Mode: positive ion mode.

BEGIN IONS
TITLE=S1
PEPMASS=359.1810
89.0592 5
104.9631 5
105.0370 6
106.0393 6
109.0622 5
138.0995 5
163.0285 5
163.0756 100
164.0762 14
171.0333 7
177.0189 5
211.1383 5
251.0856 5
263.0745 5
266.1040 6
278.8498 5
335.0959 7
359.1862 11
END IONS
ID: Small ions: 106.0393 C5H4N3+, 89.0592 C4H9O2+. Retention 176 s.

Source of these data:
Source: Homo sapiens
Acquired on: maXis
Study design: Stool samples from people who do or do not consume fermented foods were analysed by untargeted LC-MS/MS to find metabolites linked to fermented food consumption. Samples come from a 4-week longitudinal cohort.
Material: feces
Dataset: Danone fermentation study
